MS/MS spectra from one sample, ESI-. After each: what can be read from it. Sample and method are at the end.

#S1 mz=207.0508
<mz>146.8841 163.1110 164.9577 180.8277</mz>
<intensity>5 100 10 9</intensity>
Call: Ion formula probably C7H11O7-. This scan alone may not settle the call. Some main peaks are unassigned, so the spectrum may be mixed. The spectrum may be mixed. Observed at 8.0 min. CE 35.

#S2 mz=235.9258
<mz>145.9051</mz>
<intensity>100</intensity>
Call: Reads as inorganic or metal-containing ion. (p = 0.65) The spectrum may be mixed. Observed at 8.3 min. CE 35.

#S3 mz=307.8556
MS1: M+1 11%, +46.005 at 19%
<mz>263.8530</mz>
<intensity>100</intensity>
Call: Ion formula probably C7H4Br2NO3-. This scan alone may not settle the call. Some main peaks are unassigned, so the spectrum may be mixed. Observed at 8.1 min. CE 35.

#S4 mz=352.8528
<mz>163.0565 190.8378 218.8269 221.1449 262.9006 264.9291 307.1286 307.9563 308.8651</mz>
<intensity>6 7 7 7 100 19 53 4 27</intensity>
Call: Reads as inorganic or metal-containing ion. This scan alone may not settle the call. (p = 0.78). Observed at 8.3 min. CE 35.

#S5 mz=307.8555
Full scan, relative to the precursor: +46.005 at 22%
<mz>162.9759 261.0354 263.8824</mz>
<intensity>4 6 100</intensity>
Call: Reads as inorganic or metal-containing ion. (p = 0.65). Observed at 8.2 min. CE 35.

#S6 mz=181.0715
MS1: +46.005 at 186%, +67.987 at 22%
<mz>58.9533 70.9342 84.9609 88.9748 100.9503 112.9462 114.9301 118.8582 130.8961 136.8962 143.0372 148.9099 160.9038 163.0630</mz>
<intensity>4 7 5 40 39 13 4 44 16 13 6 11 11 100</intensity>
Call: Ion formula probably C6H13O6-. Some main peaks are unassigned, so the spectrum may be mixed. Observed at 8.1 min. CE 35.

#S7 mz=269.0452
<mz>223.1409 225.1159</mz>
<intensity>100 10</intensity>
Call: Composition C15H9O5-; not identified further. This scan alone may not settle the call. Some main peaks are unassigned, so the spectrum may be mixed. The spectrum may be mixed. Observed at 8.3 min. CE 35.

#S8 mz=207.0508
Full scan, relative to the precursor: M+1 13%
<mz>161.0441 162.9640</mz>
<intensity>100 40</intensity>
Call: Ion formula probably C7H11O7-. Observed at 8.1 min. CE 35.

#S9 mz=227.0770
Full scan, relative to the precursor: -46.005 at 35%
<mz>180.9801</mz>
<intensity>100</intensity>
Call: Ion formula probably C7H15O8-. This scan alone may not settle the call. Some main peaks are unassigned, so the spectrum may be mixed. Observed at 8.2 min. CE 35.

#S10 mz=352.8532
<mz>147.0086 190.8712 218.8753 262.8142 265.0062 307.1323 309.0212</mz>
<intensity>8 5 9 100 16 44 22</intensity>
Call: Reads as inorganic or metal-containing ion. This scan alone may not settle the call. (p = 0.78). Observed at 8.3 min. CE 35.

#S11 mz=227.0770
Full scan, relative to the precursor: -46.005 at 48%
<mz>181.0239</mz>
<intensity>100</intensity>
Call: Ion formula probably C7H15O8-. This ion alone may not settle the call. Some main peaks are unassigned, so the spectrum may be mixed. Observed at 8.1 min. CE 35.

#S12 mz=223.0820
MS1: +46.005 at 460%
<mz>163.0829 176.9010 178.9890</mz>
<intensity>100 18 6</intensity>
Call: Composition C8H15O7-; not identified further. This scan alone may not settle the call. Observed at 8.0 min. CE 35.

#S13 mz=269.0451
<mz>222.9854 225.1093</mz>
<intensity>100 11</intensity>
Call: Ion formula probably C15H9O5-. Some main peaks are unassigned, so the spectrum may be mixed. The spectrum may be mixed. Observed at 8.2 min. CE 35.

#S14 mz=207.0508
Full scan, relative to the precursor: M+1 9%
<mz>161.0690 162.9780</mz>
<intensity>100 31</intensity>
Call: Ion formula probably C7H11O7-. This scan alone may not settle the call. Some main peaks are unassigned, so the spectrum may be mixed. Observed at 8.2 min. CE 35.

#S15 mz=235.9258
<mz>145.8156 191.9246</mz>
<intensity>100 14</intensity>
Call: Reads as inorganic or metal-containing ion. (p = 0.65). Observed at 8.3 min. CE 35.

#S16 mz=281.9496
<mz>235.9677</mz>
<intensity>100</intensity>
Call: Reads as inorganic or metal-containing ion. (p = 0.65). Observed at 8.4 min. CE 35.

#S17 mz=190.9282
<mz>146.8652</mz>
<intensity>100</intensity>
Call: Reads as inorganic or metal-containing ion. (p = 0.65) The spectrum may be mixed. Observed at 8.3 min. CE 35.

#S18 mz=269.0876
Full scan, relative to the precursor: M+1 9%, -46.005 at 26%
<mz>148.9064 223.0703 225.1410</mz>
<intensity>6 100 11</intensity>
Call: Ion formula probably C9H17O9-. This ion alone may not settle the call. Some main peaks are unassigned, so the spectrum may be mixed. Observed at 8.1 min. CE 35.

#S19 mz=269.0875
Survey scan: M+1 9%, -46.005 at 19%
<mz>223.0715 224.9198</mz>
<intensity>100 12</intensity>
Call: Ion formula probably C9H17O9-. This ion alone may not settle the call. Some main peaks are unassigned, so the spectrum may be mixed. Observed at 8.1 min. CE 35.

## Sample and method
Listed for the study as a whole: Petroselinum crispum, blank sample
Acquired on: LTQ-FT (Thermo Fisher Scientific)
This injection: cultivar: Paramount; tissue: shoot; treatment: cultivation shelf grown
Project: LC-MS analysis of parsley
